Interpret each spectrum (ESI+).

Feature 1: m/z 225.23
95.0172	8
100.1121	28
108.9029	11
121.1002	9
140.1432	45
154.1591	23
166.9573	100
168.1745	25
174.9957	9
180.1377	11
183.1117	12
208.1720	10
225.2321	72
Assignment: Not annotated. Retention 5192 s.

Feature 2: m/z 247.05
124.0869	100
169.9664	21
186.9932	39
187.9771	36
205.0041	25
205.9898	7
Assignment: Fragments with one fitting formula: 124.0869 C6H10N3+. Retention 5202 s.

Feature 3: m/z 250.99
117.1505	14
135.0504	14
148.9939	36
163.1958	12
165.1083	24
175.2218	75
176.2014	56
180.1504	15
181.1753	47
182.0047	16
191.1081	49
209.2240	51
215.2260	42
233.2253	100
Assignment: Likely inorganic or metal-containing ion. A better scan would help confirm this. Retention 5211 s.

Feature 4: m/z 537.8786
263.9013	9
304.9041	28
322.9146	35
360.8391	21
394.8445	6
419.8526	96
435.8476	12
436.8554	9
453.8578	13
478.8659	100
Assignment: Likely inorganic or metal-containing ion. Retention 5246 s.

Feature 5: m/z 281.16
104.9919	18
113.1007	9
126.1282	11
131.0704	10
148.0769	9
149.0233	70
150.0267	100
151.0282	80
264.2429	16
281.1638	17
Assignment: Fragments with one fitting formula: 131.0704 C6H11O3+, 126.1282 C8H16N+. Retention 5247 s.

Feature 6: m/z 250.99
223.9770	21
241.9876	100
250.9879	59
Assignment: Likely inorganic or metal-containing ion. Retention 5280 s.

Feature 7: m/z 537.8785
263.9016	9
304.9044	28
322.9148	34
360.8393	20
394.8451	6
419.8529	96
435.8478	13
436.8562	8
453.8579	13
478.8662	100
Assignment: Likely inorganic or metal-containing ion. Retention 5309 s.

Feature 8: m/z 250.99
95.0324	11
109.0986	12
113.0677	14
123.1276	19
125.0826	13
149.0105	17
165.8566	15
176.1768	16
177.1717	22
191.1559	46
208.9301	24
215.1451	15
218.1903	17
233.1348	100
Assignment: Likely inorganic or metal-containing ion. A better scan would help confirm this. Retention 5346 s.

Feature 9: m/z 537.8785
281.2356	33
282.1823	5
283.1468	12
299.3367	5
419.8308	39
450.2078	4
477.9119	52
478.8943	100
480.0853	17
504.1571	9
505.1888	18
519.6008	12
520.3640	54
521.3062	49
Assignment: Likely inorganic or metal-containing ion. A better scan would help confirm this. Retention 5374 s.

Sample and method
Sample origin: Homo sapiens
Instrument: LTQ Orbitrap Velos
Study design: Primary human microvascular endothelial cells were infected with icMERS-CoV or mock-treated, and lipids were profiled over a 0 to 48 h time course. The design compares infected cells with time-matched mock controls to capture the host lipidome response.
Extract: MPLEx chloroform phase (lipids)
Material: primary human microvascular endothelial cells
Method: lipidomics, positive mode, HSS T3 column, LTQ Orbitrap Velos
Time: 36 h
Treatment: mock infection
Dataset: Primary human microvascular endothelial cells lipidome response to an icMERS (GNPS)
